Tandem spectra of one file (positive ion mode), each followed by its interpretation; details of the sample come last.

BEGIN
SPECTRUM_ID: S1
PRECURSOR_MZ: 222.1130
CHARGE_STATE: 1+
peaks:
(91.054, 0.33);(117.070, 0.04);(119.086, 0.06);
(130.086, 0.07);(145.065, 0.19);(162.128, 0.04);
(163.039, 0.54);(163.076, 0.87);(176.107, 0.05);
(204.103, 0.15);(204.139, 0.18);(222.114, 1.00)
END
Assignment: Tentative composition C12H16NO3+. The call may need more than this one scan. Retention 0.7 min.
Peaks:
m/z 222.114 precursor
m/z 204.103 C12H14NO2+ (H2O lost)
m/z 176.107 C11H14NO+ (CH2O2 lost)
m/z 163.076 C10H11O2+ (C2H5NO lost)
m/z 163.039 C9H7O3+ (C3H9N lost)
m/z 145.065 C10H9O+ (C2H7NO2 lost)
m/z 130.086 C6H12NO2+ (C6H4O lost)
m/z 119.086 C9H11+ (C3H5NO3 lost)
m/z 117.070 C9H9+ (C3H7NO3 lost)
m/z 91.054 C7H7+ (C5H9NO3 lost)

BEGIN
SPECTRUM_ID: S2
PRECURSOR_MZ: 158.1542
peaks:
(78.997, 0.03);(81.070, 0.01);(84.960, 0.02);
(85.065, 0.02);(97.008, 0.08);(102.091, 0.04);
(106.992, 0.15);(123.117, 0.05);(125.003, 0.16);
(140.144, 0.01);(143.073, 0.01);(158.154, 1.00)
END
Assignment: Composition C9H20NO+; not identified further. This scan alone may not settle the call. Retention 0.7 min.

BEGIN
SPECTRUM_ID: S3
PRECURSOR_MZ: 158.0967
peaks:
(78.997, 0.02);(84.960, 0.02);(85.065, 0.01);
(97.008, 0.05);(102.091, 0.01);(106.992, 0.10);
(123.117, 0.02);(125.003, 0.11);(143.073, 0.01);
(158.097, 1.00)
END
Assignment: Tentative composition C11H12N+. The call may need more than this one scan. Retention 0.7 min.

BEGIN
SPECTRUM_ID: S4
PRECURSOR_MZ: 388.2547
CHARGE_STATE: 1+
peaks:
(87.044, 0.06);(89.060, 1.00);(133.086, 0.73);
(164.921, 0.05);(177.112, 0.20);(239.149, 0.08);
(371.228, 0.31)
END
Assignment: [M+NH4]+ of C16H34O9, probably Octaethylene glycol, OCCOCCOCCOCCOCCOCCOCCOCCO. Class: Organooxygen compounds. Retention 0.7 min.
Peaks:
m/z 371.228 C16H35O9+ (NH3 lost)
m/z 239.149 C10H23O6+ (C6H15NO3 lost)
m/z 177.112 C8H17O4+
m/z 133.086 C6H13O3+
m/z 89.060 C4H9O2+
m/z 87.044 C4H7O2+
Ranked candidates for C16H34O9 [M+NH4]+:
90% Octaethylene glycol, OCCOCCOCCOCCOCCOCCOCCOCCO
10% not listed

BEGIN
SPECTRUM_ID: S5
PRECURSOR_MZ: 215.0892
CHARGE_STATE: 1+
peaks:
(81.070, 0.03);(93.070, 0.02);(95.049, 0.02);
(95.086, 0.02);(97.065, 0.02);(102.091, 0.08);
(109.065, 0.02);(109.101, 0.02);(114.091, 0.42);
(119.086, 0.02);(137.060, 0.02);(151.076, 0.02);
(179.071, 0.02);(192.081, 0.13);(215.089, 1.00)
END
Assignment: Tentative composition C8H16NaO5+. The call may need more than this one scan. Retention 2.7 min.

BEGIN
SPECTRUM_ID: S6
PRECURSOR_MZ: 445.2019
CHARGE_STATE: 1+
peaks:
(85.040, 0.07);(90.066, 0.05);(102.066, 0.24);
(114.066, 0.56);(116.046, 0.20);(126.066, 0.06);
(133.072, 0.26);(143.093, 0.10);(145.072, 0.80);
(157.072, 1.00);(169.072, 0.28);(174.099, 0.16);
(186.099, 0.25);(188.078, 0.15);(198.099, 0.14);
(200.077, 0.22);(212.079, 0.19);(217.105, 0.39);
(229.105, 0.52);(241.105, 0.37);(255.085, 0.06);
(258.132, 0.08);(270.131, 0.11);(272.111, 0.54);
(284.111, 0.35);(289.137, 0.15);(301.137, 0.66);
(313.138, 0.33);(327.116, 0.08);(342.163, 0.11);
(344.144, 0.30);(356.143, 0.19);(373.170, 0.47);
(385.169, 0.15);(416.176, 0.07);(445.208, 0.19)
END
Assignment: Low-mass fragments fit 169.072 C6H9N4O2+, 143.093 C5H11N4O+, 126.066 C5H8N3O+, 114.066 C4H8N3O+, 102.066 C3H8N3O+, 85.040 C3H5N2O+. Retention 2.8 min.

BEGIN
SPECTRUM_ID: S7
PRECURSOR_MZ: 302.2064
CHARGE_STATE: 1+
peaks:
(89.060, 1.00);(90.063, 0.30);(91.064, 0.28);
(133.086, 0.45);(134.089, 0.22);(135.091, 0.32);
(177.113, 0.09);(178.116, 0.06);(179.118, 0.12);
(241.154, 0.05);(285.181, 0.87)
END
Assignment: Precursor loses NH3 to 285.181. Low-mass fragments fit 133.086 C6H13O3+, 89.060 C4H9O2+. Retention 3.0 min.

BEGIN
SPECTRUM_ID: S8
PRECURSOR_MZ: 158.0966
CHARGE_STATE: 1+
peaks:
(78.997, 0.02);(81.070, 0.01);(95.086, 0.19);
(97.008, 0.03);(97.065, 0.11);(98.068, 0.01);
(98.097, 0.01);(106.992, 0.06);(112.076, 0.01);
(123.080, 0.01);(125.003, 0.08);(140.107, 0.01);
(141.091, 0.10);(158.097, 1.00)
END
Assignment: Tentative composition C11H12N+. Retention 3.1 min.

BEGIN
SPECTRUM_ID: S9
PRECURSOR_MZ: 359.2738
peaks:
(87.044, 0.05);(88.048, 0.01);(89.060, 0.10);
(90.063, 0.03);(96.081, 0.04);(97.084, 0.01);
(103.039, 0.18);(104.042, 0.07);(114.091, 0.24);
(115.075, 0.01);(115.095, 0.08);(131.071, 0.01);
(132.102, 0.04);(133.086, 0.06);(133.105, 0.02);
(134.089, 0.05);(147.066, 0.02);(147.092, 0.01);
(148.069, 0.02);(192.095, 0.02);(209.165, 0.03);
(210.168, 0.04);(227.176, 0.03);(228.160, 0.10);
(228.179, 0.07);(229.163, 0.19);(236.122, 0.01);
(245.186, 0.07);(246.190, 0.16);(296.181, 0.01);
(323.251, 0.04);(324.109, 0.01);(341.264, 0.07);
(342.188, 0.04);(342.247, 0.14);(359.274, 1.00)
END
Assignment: Composition C18H36N3O4+; not identified further. What was isolated is the M+1 isotope of that ion. Retention 3.3 min.

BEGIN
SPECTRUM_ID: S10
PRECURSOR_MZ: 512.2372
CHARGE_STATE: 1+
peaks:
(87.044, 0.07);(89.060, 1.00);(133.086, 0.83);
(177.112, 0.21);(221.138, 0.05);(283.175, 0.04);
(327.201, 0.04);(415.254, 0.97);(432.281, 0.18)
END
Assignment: [M+NH4]+ of C18H38O13S, probably O=S(=O)(O)OCCOCCOCCOCCOCCOCCOCCOCCOCCO. Class: Organic sulfuric acids and derivatives. Retention 3.8 min.
Peaks:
m/z 415.254 C18H39O10+ (H3NO3S lost)
m/z 327.201 C14H31O8+ (C4H11NO5S lost)
m/z 283.175 C12H27O7+
m/z 221.138 C10H21O5+
m/z 177.112 C8H17O4+
m/z 133.086 C6H13O3+
m/z 89.060 C4H9O2+
m/z 87.044 C4H7O2+
Ranked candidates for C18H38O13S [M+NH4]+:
72% O=S(=O)(O)OCCOCCOCCOCCOCCOCCOCCOCCOCCO
28% not listed

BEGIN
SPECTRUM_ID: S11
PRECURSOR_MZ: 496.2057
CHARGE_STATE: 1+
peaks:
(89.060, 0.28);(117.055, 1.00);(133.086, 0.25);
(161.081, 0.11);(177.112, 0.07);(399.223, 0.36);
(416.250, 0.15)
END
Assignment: Precursor loses SO3 to 416.250. Low-mass fragments fit 161.081 C7H13O4+, 133.086 C6H13O3+, 117.055 C5H9O3+, 89.060 C4H9O2+. Candidate ion formulas, none certain: C17H38NO13S+ (96% of fragment height). Retention 4.2 min.

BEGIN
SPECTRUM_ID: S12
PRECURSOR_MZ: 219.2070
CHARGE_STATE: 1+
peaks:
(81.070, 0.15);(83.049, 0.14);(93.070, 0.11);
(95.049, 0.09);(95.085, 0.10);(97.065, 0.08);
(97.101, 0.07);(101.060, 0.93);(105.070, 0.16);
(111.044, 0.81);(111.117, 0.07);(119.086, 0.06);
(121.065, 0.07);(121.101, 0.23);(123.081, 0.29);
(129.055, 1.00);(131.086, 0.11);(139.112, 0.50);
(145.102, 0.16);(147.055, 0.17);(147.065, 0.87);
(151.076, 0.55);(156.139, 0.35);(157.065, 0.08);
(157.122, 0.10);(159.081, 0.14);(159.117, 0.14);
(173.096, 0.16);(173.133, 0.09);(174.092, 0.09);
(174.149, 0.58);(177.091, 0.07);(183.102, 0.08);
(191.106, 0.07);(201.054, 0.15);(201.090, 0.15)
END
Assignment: Tentative composition C11H27N2O2+. This scan alone may not settle the call. Retention 4.3 min.

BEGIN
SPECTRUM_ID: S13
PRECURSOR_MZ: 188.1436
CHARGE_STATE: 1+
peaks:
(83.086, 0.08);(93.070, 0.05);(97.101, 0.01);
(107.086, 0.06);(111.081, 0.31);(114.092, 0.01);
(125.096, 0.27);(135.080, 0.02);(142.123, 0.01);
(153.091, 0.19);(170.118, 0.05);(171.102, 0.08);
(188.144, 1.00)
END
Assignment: Low-mass fragments fit 107.086 C8H11+, 93.070 C7H9+, 83.086 C6H11+. Retention 4.3 min.

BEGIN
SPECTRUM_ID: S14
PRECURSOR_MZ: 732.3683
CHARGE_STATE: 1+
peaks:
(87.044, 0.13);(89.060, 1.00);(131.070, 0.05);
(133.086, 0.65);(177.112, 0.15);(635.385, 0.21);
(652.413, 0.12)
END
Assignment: Tentatively O=S(=O)(O)OCCOCCOCCOCCOCCOCCOCCOCCOCCOCCOCCOCCOCCOCCO (C28H58O18S, [M+NH4]+). Retention 4.6 min.
Peaks:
m/z 635.385 C28H59O15+ (H3NO3S lost)
m/z 177.112 C8H17O4+
m/z 133.086 C6H13O3+
m/z 131.070 C6H11O3+
m/z 89.060 C4H9O2+
m/z 87.044 C4H7O2+
Ranked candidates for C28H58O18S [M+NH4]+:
68% O=S(=O)(O)OCCOCCOCCOCCOCCOCCOCCOCCOCCOCCOCCOCCOCCOCCO
32% not listed

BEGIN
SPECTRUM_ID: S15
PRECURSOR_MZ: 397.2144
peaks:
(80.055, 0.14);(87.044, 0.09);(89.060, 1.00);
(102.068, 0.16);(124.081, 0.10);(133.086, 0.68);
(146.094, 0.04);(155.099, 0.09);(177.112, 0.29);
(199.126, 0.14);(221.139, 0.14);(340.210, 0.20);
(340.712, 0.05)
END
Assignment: Low-mass fragments fit 133.086 C6H13O3+, 89.060 C4H9O2+, 87.044 C4H7O2+. Retention 4.8 min.

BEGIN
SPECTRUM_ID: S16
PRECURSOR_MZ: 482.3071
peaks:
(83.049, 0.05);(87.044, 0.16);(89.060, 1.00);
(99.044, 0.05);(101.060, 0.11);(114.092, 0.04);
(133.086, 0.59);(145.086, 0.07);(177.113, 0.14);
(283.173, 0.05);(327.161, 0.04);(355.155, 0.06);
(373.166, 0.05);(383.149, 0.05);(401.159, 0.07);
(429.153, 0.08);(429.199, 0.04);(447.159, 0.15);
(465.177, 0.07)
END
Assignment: Candidate ion formulas, none certain: C23H49NO5PS+ (62% of fragment height). Top candidate: [M+H]+ of C23H48NO5PS. Assuming C23H49NO5PS+: main product ions: 114.092 C6H12NO+, 101.060 C5H9O2+, 99.044 C5H7O2+, 87.044 C4H7O2+, 83.049 C5H7O+. Retention 5.2 min.

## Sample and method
Source given for the study: environmental samples
Mass spectrometer: Q Exactive
Study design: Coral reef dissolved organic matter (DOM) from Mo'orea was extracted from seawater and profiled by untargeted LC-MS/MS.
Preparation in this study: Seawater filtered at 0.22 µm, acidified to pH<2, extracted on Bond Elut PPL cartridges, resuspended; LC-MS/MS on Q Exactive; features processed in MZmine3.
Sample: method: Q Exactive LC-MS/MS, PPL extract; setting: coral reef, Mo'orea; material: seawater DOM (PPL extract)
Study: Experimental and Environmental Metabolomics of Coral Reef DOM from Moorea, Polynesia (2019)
